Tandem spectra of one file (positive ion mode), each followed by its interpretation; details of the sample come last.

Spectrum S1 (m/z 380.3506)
strong (>30%): 81.070 [C6H9+] 95.085 [C7H11+] 109.101 [C8H13+] 363.324 [C24H43O2+ (loss of NH3)] 380.351 [C24H46NO2+ precursor]
medium (5-30%): 83.085 [C6H11+] 97.101 [C7H13+] 121.101 [C9H13+] 123.116 [C9H15+] 135.116 [C10H15+] 137.132 [C10H17+] 151.147 [C11H19+] 345.313 [C24H41O+ (loss of H2O + NH3)] 363.281
weak (<5%): 79.054 91.908 91.914 93.070 [C7H9+] 99.081 107.085 [C8H11+] 111.116 119.086 131.086 141.127 [C9H17O+] 173.131 257.794 331.142 332.837
C24H46NO2+; most likely C24H42O2 as [M+NH4]+. No structure assigned. Confidence 0.85. Eluted at 683 s.

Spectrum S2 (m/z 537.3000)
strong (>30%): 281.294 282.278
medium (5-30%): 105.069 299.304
Candidate ion formulas, none certain: C24H45N2O11+, score 0.34; C25H49N2O6S2+, score 0.16. Small ions: 105.069 C8H9+. Eluted at 688 s.

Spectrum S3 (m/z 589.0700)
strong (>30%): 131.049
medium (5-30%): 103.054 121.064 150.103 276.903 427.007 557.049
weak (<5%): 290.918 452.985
Small ions: 121.064 C8H9O+, 103.054 C8H7+. Eluted at 699 s.

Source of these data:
Source given for the study: environmental samples
Instrument: Q Exactive
Sample: method: C18 reverse phase, positive mode, Q Exactive; material: soil dissolved organic matter; extract: solid phase extraction (PPL), methanol; setting: Amazon rain-forest soil
Title: Soil DOM
